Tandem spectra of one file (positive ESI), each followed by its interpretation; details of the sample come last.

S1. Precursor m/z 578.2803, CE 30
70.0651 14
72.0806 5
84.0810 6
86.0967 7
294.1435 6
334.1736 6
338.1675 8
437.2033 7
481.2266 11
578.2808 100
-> Likely formula C25H41N5O9 ([M+Na]+, ion C25H41N5NaO9+). Confidence 0.89. Eluted at 6.7 min.
Annotated peaks: 578.2808 = C25H41N5NaO9+ precursor; 481.2266 = C20H34N4NaO8+; 437.2033 = C20H29N4O7+; 338.1675 = C11H24N5O7+; 334.1736 = C15H25N3NaO4+; 294.1435 = C12H21N3NaO4+; 86.0967 = C5H12N+; 84.0810 = C5H10N+; 72.0806 = C4H10N+; 70.0651 = C4H8N+

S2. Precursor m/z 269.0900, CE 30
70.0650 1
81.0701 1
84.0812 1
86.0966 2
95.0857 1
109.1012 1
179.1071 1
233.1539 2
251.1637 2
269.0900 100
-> Ion formula C13H14N2NaO3+; adduct and structure open. This ion alone may not settle the call. Eluted at 6.8 min.

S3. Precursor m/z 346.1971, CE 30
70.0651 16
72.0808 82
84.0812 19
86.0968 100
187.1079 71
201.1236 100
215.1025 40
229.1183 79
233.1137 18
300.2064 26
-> Tentatively Ile-Asp-Val, CCC(C)C(N)C(=O)NC(CC(=O)O)C(=O)NC(C(=O)O)C(C)C or a related isomer (C15H27N3O6, [M+H]+). Likely class: Polypeptides. Confidence 0.52. Eluted at 6.8 min.
Ranked candidates for C15H27N3O6 [M+H]+: Ile-Asp-Val, CCC(C)C(N)C(=O)NC(CC(=O)O)C(=O)NC(C(=O)O)C(C)C, p=0.46; Leu-Asp-Val, CC(C)CC(N)C(=O)NC(CC(=O)O)C(=O)NC(C(=O)O)C(C)C, p=0.17; other, p=0.37
Annotated peaks: 233.1137 = C9H17N2O5+; 229.1183 = C10H17N2O4+; 215.1025 = C9H15N2O4+; 201.1236 = C9H17N2O3+; 187.1079 = C8H15N2O3+; 86.0968 = C5H12N+; 84.0812 = C5H10N+; 72.0808 = C4H10N+; 70.0651 = C4H8N+

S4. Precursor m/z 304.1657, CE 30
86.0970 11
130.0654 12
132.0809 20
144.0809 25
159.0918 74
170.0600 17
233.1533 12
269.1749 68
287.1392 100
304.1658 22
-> Likely tryptophylvaline, CC(C)C(NC(=O)C(N)Cc1c[nH]c2ccccc12)C(=O)O or a close isomer (C16H21N3O3, [M+H]+). Likely class: Carboxylic acids and derivatives. Confidence 0.71. The spectrum may be mixed. Eluted at 6.8 min.
Ranked candidates for C16H21N3O3 [M+H]+: tryptophylvaline, CC(C)C(NC(=O)C(N)Cc1c[nH]c2ccccc12)C(=O)O, p=0.71; other, p=0.29
Annotated peaks: 304.1658 = C16H22N3O3+ precursor; 287.1392 = C16H19N2O3+; 233.1533 = C15H21O2+; 170.0600 = C11H8NO+; 159.0918 = C10H11N2+; 144.0809 = C10H10N+; 132.0809 = C9H10N+; 130.0654 = C9H8N+; 86.0970 = C5H12N+

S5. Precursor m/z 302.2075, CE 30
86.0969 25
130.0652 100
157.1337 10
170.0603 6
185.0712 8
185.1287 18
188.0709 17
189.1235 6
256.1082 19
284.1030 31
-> Likely formula C14H27N3O4 ([M+H]+, ion C14H28N3O4+). This scan alone may not settle the call. Confidence 0.93. The spectrum may be mixed. Eluted at 6.8 min.
Ranked candidates for C14H27N3O4 [M+H]+: Ala-Val-Ile, CCC(C)C(NC(=O)C(NC(=O)C(C)N)C(C)C)C(=O)O, p=0.16; Ala-Val-Leu, CC(C)CC(NC(=O)C(NC(=O)C(C)N)C(C)C)C(=O)O, p=0.11; other, p=0.73
Annotated peaks: 189.1235 = C8H17N2O3+; 185.1287 = C9H17N2O2+; 157.1337 = C8H17N2O+; 130.0652 = C9H8N+; 86.0969 = C5H12N+

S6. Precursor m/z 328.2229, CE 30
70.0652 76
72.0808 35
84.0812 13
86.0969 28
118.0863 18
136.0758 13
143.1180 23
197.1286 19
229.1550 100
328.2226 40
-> Tentatively Diprotin B, CC(C)CC(NC(=O)C1CCCN1C(=O)C(N)C(C)C)C(=O)O or a related isomer (C16H29N3O4, [M+H]+). Likely class: Carboxylic acids and derivatives. Confidence 0.52. The spectrum may be mixed. Eluted at 6.9 min.
Ranked candidates for C16H29N3O4 [M+H]+: Diprotin B, CC(C)CC(NC(=O)C1CCCN1C(=O)C(N)C(C)C)C(=O)O, p=0.30; CCC(C)C(NC(=O)C1CCCN1C(=O)C(N)C(C)C)C(=O)O, p=0.11; other, p=0.59
Annotated peaks: 328.2226 = C16H30N3O4+ precursor; 229.1550 = C11H21N2O3+; 197.1286 = C10H17N2O2+; 143.1180 = C7H15N2O+; 136.0758 = C8H10NO+; 118.0863 = C5H12NO2+; 86.0969 = C5H12N+; 84.0812 = C5H10N+; 72.0808 = C4H10N+; 70.0652 = C4H8N+

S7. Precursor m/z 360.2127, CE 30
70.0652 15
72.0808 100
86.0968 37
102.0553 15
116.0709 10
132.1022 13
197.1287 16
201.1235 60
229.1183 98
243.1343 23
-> Likely formula C16H29N3O6 ([M+H]+, ion C16H30N3O6+). Confidence 0.97. Eluted at 7.0 min.
Ranked candidates for C16H29N3O6 [M+H]+: Val-Glu-Ile, CCC(C)C(NC(=O)C(CCC(=O)O)NC(=O)C(N)C(C)C)C(=O)O, p=0.07; Glu-Val-Ile, CCC(C)C(NC(=O)C(NC(=O)C(N)CCC(=O)O)C(C)C)C(=O)O, p=0.03; other, p=0.90
Annotated peaks: 243.1343 = C11H19N2O4+; 229.1183 = C10H17N2O4+; 201.1235 = C9H17N2O3+; 197.1287 = C10H17N2O2+; 132.1022 = C6H14NO2+; 116.0709 = C5H10NO2+; 102.0553 = C4H8NO2+; 86.0968 = C5H12N+; 72.0808 = C4H10N+; 70.0652 = C4H8N+

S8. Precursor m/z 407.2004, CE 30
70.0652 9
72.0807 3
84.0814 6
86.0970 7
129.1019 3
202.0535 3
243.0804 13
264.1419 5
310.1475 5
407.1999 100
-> Low-mass fragments fit 129.1019 C6H13N2O+, 86.0970 C5H12N+, 84.0814 C5H10N+, 72.0807 C4H10N+, 70.0652 C4H8N+. Ranked ion formulas (unconfirmed): C21H31N2O4S+ (score 0.25, explains 90%). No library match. Eluted at 7.0 min.

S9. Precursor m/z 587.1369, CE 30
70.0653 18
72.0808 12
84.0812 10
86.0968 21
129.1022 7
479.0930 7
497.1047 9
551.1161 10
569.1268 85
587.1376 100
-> Mass differences fit H2O to 569.1268, 2 H2O to 551.1161. Low-mass fragments fit 129.1022 C6H13N2O+, 86.0968 C5H12N+, 84.0812 C5H10N+, 72.0808 C4H10N+, 70.0653 C4H8N+. Formula: undetermined. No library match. Eluted at 7.0 min.

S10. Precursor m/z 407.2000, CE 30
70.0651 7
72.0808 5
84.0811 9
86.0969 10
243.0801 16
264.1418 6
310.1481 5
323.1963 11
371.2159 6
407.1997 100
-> Ranked ion formulas (unconfirmed): C21H31N2O4S+ (score 0.63, explains 84%). If right, neutral C21H30N2O4S, [M+H]+. Under C21H31N2O4S+: fragment formulas: 323.1963 C17H27N2O4+, 310.1481 C16H24NO3S+, 264.1418 C15H22NOS+, 243.0801 C10H15N2O3S+, 86.0969 C5H12N+, 84.0811 C5H10N+, 72.0808 C4H10N+, 70.0651 C4H8N+. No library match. Eluted at 7.1 min.

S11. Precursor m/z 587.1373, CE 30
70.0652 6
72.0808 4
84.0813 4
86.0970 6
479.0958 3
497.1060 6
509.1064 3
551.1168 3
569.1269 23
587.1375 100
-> Mass differences fit H2O to 569.1269, 2 H2O to 551.1168. Low-mass fragments fit 86.0970 C5H12N+, 84.0813 C5H10N+, 72.0808 C4H10N+, 70.0652 C4H8N+. Formula: undetermined. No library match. Eluted at 7.1 min.

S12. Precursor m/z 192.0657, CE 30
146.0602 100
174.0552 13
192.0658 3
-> Tentatively (2-oxo-2,3-dihydro-1H-indol-3-yl)acetic acid, O=C(O)CC1C(O)=Nc2ccccc21 (C10H9NO3, [M+H]+). Likely class: Indoles and derivatives. Confidence 0.52. Eluted at 7.2 min.
Ranked candidates for C10H9NO3 [M+H]+: (2-oxo-2,3-dihydro-1H-indol-3-yl)acetic acid, O=C(O)CC1C(O)=Nc2ccccc21, p=0.52; 5-hydroxyindole-3-acetic acid, O=C(O)Cc1c[nH]c2ccc(O)cc12, p=0.03; other, p=0.45
Annotated peaks: 192.0658 = C10H10NO3+ precursor; 174.0552 = C10H8NO2+; 146.0602 = C9H8NO+

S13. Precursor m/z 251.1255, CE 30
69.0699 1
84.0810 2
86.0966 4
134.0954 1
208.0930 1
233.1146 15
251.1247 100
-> Mass differences fit H2O to 233.1146. Low-mass fragments fit 86.0966 C5H12N+, 84.0810 C5H10N+, 69.0699 C5H9+. Formula: undetermined. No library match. Eluted at 7.2 min.

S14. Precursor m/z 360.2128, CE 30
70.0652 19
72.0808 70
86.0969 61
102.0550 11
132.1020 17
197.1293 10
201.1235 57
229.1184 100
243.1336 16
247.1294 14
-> Likely formula C16H29N3O6 ([M+H]+, ion C16H30N3O6+). Confidence 0.95. Eluted at 7.2 min.
Ranked candidates for C16H29N3O6 [M+H]+: Val-Glu-Ile, CCC(C)C(NC(=O)C(CCC(=O)O)NC(=O)C(N)C(C)C)C(=O)O, p=0.07; Glu-Val-Ile, CCC(C)C(NC(=O)C(NC(=O)C(N)CCC(=O)O)C(C)C)C(=O)O, p=0.03; other, p=0.90
Annotated peaks: 247.1294 = C10H19N2O5+; 243.1336 = C11H19N2O4+; 229.1184 = C10H17N2O4+; 201.1235 = C9H17N2O3+; 197.1293 = C10H17N2O2+; 132.1020 = C6H14NO2+; 102.0550 = C4H8NO2+; 86.0969 = C5H12N+; 72.0808 = C4H10N+; 70.0652 = C4H8N+

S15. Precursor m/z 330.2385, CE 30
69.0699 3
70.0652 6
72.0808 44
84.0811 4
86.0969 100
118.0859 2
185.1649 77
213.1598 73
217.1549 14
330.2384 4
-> Likely formula C16H31N3O4 ([M+H]+, ion C16H32N3O4+). Confidence 0.99. Eluted at 7.2 min.
Ranked candidates for C16H31N3O4 [M+H]+: Leu-Val-Val, CC(C)CC(N)C(=O)NC(C(=O)NC(C(=O)O)C(C)C)C(C)C, p=0.11; Ile-Val-Val, CCC(C)C(N)C(=O)NC(C(=O)NC(C(=O)O)C(C)C)C(C)C, p=0.05; Val-Ile-Val, CCC(C)C(NC(=O)C(N)C(C)C)C(=O)NC(C(=O)O)C(C)C, p=0.05; Val-Leu-Val, CC(C)CC(NC(=O)C(N)C(C)C)C(=O)NC(C(=O)O)C(C)C, p=0.03; other, p=0.76
Annotated peaks: 330.2384 = C16H32N3O4+ precursor; 217.1549 = C10H21N2O3+; 213.1598 = C11H21N2O2+; 185.1649 = C10H21N2O+; 86.0969 = C5H12N+; 72.0808 = C4H10N+; 70.0652 = C4H8N+

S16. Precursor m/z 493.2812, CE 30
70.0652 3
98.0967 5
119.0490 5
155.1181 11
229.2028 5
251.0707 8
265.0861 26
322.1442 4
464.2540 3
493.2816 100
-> Tentatively O=C1C2c3cc(ccc3OC2c2ccc(O)cc2)C2CC(O)=NCCCN1CCCCNCCCN2 or a related isomer (C28H36N4O4, [M+H]+). Confidence 0.51. Eluted at 7.2 min.
Ranked candidates for C28H36N4O4 [M+H]+: O=C1C2c3cc(ccc3OC2c2ccc(O)cc2)C2CC(O)=NCCCN1CCCCNCCCN2, p=0.35; O=C1CC2NCCCNCCCCN(CCCN1)C(=O)C=Cc1ccc(O)c(c1)Oc1ccc2cc1, p=0.12; O=C1CC2NCCCNCCCCN(CCCN1)C(=O)C1c3c(cccc32)OC1c1ccc(O)cc1, p=0.11; O=C1CC2NCCCCNCCCN(CCCN1)C(=O)C1c3cc2ccc3OC1c1ccc(O)cc1, p=0.06; other, p=0.36
Annotated peaks: 493.2816 = C28H37N4O4+ precursor; 464.2540 = C27H34N3O4+; 322.1442 = C20H20NO3+; 265.0861 = C17H13O3+; 251.0707 = C16H11O3+; 229.2028 = C11H25N4O+; 155.1181 = C8H15N2O+; 119.0490 = C8H7O+; 98.0967 = C6H12N+; 70.0652 = C4H8N+

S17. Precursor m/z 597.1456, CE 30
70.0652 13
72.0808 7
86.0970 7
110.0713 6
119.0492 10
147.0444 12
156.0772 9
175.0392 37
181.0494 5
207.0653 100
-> Low-mass fragments fit 156.0772 C6H10N3O2+, 110.0713 C5H8N3+, 86.0970 C5H12N+, 72.0808 C4H10N+, 70.0652 C4H8N+. Formula: undetermined. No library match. Eluted at 7.2 min.

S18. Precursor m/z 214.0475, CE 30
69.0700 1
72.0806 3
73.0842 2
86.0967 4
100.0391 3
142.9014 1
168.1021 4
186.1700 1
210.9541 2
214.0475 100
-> Ion formula C10H9NNaO3+; adduct and structure open. This ion alone may not settle the call. Eluted at 7.3 min.

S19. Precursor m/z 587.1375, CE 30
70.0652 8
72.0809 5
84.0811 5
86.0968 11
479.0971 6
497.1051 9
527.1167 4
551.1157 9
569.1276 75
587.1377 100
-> Mass differences fit H2O to 569.1276, 2 H2O to 551.1157. Low-mass fragments fit 86.0968 C5H12N+, 84.0811 C5H10N+, 72.0809 C4H10N+, 70.0652 C4H8N+. Formula: undetermined. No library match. Eluted at 7.3 min.

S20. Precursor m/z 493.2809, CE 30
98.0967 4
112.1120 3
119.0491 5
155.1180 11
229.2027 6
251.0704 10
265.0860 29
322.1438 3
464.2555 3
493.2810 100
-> Tentatively O=C1C2c3cc(ccc3OC2c2ccc(O)cc2)C2CC(O)=NCCCN1CCCCNCCCN2 or a related isomer (C28H36N4O4, [M+H]+). Likely class: 2-arylbenzofuran flavonoids. Confidence 0.52. Eluted at 7.3 min.
Ranked candidates for C28H36N4O4 [M+H]+: O=C1C2c3cc(ccc3OC2c2ccc(O)cc2)C2CC(O)=NCCCN1CCCCNCCCN2, p=0.35; O=C1CC2NCCCNCCCCN(CCCN1)C(=O)C=Cc1ccc(O)c(c1)Oc1ccc2cc1, p=0.12; O=C1CC2NCCCNCCCCN(CCCN1)C(=O)C1c3c(cccc32)OC1c1ccc(O)cc1, p=0.11; O=C1CC2NCCCCNCCCN(CCCN1)C(=O)C1c3cc2ccc3OC1c1ccc(O)cc1, p=0.06; other, p=0.36
Annotated peaks: 493.2810 = C28H37N4O4+ precursor; 464.2555 = C27H34N3O4+; 322.1438 = C20H20NO3+; 265.0860 = C17H13O3+; 251.0704 = C16H11O3+; 229.2027 = C11H25N4O+; 155.1180 = C8H15N2O+; 119.0491 = C8H7O+; 112.1120 = C7H14N+; 98.0967 = C6H12N+

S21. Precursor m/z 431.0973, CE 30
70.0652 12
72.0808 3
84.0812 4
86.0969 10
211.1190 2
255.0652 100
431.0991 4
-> Mass differences fit C6H8O6 to 255.0652. Low-mass fragments fit 86.0969 C5H12N+, 70.0652 C4H8N+. Formula: undetermined. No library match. The spectrum may be mixed. Eluted at 7.3 min.

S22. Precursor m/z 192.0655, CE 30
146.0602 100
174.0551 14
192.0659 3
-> Likely (2-oxo-2,3-dihydro-1H-indol-3-yl)acetic acid, O=C(O)CC1C(O)=Nc2ccccc21 (C10H9NO3, [M+H]+). Likely class: Indoles and derivatives. Confidence 0.78. Eluted at 7.3 min.
Ranked candidates for C10H9NO3 [M+H]+: (2-oxo-2,3-dihydro-1H-indol-3-yl)acetic acid, O=C(O)CC1C(O)=Nc2ccccc21, p=0.78; 4-hydroxy-1,2-dihydroquinoline-2-carboxylic acid, O=C(O)C1C=C(O)c2ccccc2N1, p=0.03; other, p=0.19
Annotated peaks: 192.0659 = C10H10NO3+ precursor; 174.0551 = C10H8NO2+; 146.0602 = C9H8NO+

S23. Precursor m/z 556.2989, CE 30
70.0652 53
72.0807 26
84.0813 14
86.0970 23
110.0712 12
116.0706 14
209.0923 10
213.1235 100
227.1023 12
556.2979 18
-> Low-mass fragments fit 116.0706 C5H10NO2+, 110.0712 C5H8N3+, 86.0970 C5H12N+, 84.0813 C5H10N+, 72.0807 C4H10N+, 70.0652 C4H8N+. Formula: undetermined. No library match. Eluted at 7.3 min.

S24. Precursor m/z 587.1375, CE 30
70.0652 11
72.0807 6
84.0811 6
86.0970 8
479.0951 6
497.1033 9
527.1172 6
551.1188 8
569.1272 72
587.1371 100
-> Mass differences fit H2O to 569.1272. Low-mass fragments fit 86.0970 C5H12N+, 84.0811 C5H10N+, 72.0807 C4H10N+, 70.0652 C4H8N+. Formula: undetermined. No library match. Eluted at 7.3 min.

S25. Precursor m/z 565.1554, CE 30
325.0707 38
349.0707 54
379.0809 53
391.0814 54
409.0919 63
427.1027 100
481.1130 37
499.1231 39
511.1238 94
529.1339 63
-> Mass differences fit 2 H2O to 529.1339, 3 H2O to 511.1238. Formula: undetermined. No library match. Eluted at 7.4 min.

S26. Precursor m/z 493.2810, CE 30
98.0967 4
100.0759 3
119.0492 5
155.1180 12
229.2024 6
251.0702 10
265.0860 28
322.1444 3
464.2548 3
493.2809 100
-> Tentatively O=C1C2c3cc(ccc3OC2c2ccc(O)cc2)C2CC(O)=NCCCN1CCCCNCCCN2 or a related isomer (C28H36N4O4, [M+H]+). Confidence 0.52. Eluted at 7.4 min.
Ranked candidates for C28H36N4O4 [M+H]+: O=C1C2c3cc(ccc3OC2c2ccc(O)cc2)C2CC(O)=NCCCN1CCCCNCCCN2, p=0.35; O=C1CC2NCCCNCCCCN(CCCN1)C(=O)C=Cc1ccc(O)c(c1)Oc1ccc2cc1, p=0.12; O=C1CC2NCCCNCCCCN(CCCN1)C(=O)C1c3c(cccc32)OC1c1ccc(O)cc1, p=0.11; O=C1CC2NCCCCNCCCN(CCCN1)C(=O)C1c3cc2ccc3OC1c1ccc(O)cc1, p=0.06; other, p=0.36
Annotated peaks: 493.2809 = C28H37N4O4+ precursor; 464.2548 = C27H34N3O4+; 322.1444 = C20H20NO3+; 265.0860 = C17H13O3+; 251.0702 = C16H11O3+; 229.2024 = C11H25N4O+; 155.1180 = C8H15N2O+; 119.0492 = C8H7O+; 100.0759 = C5H10NO+; 98.0967 = C6H12N+

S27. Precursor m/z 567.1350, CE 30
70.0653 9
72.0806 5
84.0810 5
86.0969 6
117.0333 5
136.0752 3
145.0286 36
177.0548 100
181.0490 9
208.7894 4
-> Low-mass fragments fit 86.0969 C5H12N+, 72.0806 C4H10N+, 70.0653 C4H8N+. Formula: undetermined. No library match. Eluted at 7.4 min.

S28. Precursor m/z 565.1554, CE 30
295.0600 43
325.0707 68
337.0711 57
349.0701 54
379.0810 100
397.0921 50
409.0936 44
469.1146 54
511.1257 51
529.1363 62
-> Formula: undetermined. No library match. Eluted at 7.4 min.

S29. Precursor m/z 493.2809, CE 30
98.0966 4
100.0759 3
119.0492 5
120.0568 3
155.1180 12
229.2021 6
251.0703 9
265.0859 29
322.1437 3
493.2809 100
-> Tentatively O=C1C2c3cc(ccc3OC2c2ccc(O)cc2)C2CC(O)=NCCCN1CCCCNCCCN2 or a related isomer (C28H36N4O4, [M+H]+). Likely class: 2-arylbenzofuran flavonoids. Confidence 0.52. Eluted at 7.5 min.
Ranked candidates for C28H36N4O4 [M+H]+: O=C1C2c3cc(ccc3OC2c2ccc(O)cc2)C2CC(O)=NCCCN1CCCCNCCCN2, p=0.35; O=C1CC2NCCCNCCCCN(CCCN1)C(=O)C=Cc1ccc(O)c(c1)Oc1ccc2cc1, p=0.12; O=C1CC2NCCCNCCCCN(CCCN1)C(=O)C1c3c(cccc32)OC1c1ccc(O)cc1, p=0.11; O=C1CC2NCCCCNCCCN(CCCN1)C(=O)C1c3cc2ccc3OC1c1ccc(O)cc1, p=0.06; other, p=0.36
Annotated peaks: 493.2809 = C28H37N4O4+ precursor; 322.1437 = C20H20NO3+; 265.0859 = C17H13O3+; 251.0703 = C16H11O3+; 229.2021 = C11H25N4O+; 155.1180 = C8H15N2O+; 120.0568 = C8H8O+•; 119.0492 = C8H7O+; 100.0759 = C5H10NO+; 98.0966 = C6H12N+

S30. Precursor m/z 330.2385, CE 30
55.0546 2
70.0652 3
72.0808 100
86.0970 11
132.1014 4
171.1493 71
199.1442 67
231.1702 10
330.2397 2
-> Likely formula C16H31N3O4 ([M+H]+, ion C16H32N3O4+). Confidence 0.99. Eluted at 7.5 min.
Ranked candidates for C16H31N3O4 [M+H]+: Val-Val-Leu, CC(C)CC(NC(=O)C(NC(=O)C(N)C(C)C)C(C)C)C(=O)O, p=0.29; Val-Val-Ile, CCC(C)C(NC(=O)C(NC(=O)C(N)C(C)C)C(C)C)C(=O)O, p=0.18; other, p=0.53
Annotated peaks: 330.2397 = C16H32N3O4+ precursor; 231.1702 = C11H23N2O3+; 199.1442 = C10H19N2O2+; 171.1493 = C9H19N2O+; 132.1014 = C6H14NO2+; 86.0970 = C5H12N+; 72.0808 = C4H10N+

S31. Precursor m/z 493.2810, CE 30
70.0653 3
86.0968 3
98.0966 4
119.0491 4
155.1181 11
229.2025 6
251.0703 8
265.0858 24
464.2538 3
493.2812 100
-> Tentatively O=C1C2c3cc(ccc3OC2c2ccc(O)cc2)C2CC(O)=NCCCN1CCCCNCCCN2 or a related isomer (C28H36N4O4, [M+H]+). Likely class: 2-arylbenzofuran flavonoids. Confidence 0.52. Eluted at 7.6 min.
Ranked candidates for C28H36N4O4 [M+H]+: O=C1C2c3cc(ccc3OC2c2ccc(O)cc2)C2CC(O)=NCCCN1CCCCNCCCN2, p=0.35; O=C1CC2NCCCNCCCCN(CCCN1)C(=O)C=Cc1ccc(O)c(c1)Oc1ccc2cc1, p=0.12; O=C1CC2NCCCNCCCCN(CCCN1)C(=O)C1c3c(cccc32)OC1c1ccc(O)cc1, p=0.11; O=C1CC2NCCCCNCCCN(CCCN1)C(=O)C1c3cc2ccc3OC1c1ccc(O)cc1, p=0.06; other, p=0.36
Annotated peaks: 493.2812 = C28H37N4O4+ precursor; 464.2538 = C27H34N3O4+; 265.0858 = C17H13O3+; 251.0703 = C16H11O3+; 229.2025 = C11H25N4O+; 155.1181 = C8H15N2O+; 119.0491 = C8H7O+; 98.0966 = C6H12N+; 86.0968 = C5H12N+; 70.0653 = C4H8N+

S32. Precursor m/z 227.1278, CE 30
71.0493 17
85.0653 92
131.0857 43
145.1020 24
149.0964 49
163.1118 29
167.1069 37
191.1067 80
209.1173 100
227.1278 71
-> Mass differences fit H2O to 209.1173, 2 H2O to 191.1067, C2H4O2 to 167.1069, CH2O2 + H2O to 163.1118. Low-mass fragments fit 167.1069 C10H15O2+, 163.1118 C11H15O+, 149.0964 C10H13O+, 85.0653 C5H9O+, 71.0493 C4H7O+. Formula: undetermined. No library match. Eluted at 7.6 min.

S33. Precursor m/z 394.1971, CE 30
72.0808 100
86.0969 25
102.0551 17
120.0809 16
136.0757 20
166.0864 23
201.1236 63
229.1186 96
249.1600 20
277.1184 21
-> Tentatively Val-Glu-Phe, CC(C)C(N)C(=O)NC(CCC(=O)O)C(=O)NC(Cc1ccccc1)C(=O)O or a related isomer (C19H27N3O6, [M+H]+). Confidence 0.70. Eluted at 7.6 min.
Ranked candidates for C19H27N3O6 [M+H]+: Val-Glu-Phe, CC(C)C(N)C(=O)NC(CCC(=O)O)C(=O)NC(Cc1ccccc1)C(=O)O, p=0.70; other, p=0.30
Annotated peaks: 277.1184 = C14H17N2O4+; 249.1600 = C14H21N2O2+; 229.1186 = C10H17N2O4+; 201.1236 = C9H17N2O3+; 166.0864 = C9H12NO2+; 136.0757 = C8H10NO+; 120.0809 = C8H10N+; 102.0551 = C4H8NO2+; 86.0969 = C5H12N+; 72.0808 = C4H10N+

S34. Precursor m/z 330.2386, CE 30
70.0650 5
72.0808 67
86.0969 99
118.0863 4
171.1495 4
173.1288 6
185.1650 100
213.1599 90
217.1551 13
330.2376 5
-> Tentatively Val-Val-Ile, CCC(C)C(NC(=O)C(NC(=O)C(N)C(C)C)C(C)C)C(=O)O or a related isomer (C16H31N3O4, [M+H]+). Confidence 0.52. Eluted at 7.6 min.
Ranked candidates for C16H31N3O4 [M+H]+: Val-Val-Ile, CCC(C)C(NC(=O)C(NC(=O)C(N)C(C)C)C(C)C)C(=O)O, p=0.21; Val-Ile-Val, CCC(C)C(NC(=O)C(N)C(C)C)C(=O)NC(C(=O)O)C(C)C, p=0.13; other, p=0.66
Annotated peaks: 330.2376 = C16H32N3O4+ precursor; 217.1551 = C10H21N2O3+; 213.1599 = C11H21N2O2+; 185.1650 = C10H21N2O+; 173.1288 = C8H17N2O2+; 86.0969 = C5H12N+; 72.0808 = C4H10N+; 70.0650 = C4H8N+

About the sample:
Acquired on: Thermo Q Exactive Orbitrap
Study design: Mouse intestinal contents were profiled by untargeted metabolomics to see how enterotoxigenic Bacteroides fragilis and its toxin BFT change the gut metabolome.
Run type: pooled QC
This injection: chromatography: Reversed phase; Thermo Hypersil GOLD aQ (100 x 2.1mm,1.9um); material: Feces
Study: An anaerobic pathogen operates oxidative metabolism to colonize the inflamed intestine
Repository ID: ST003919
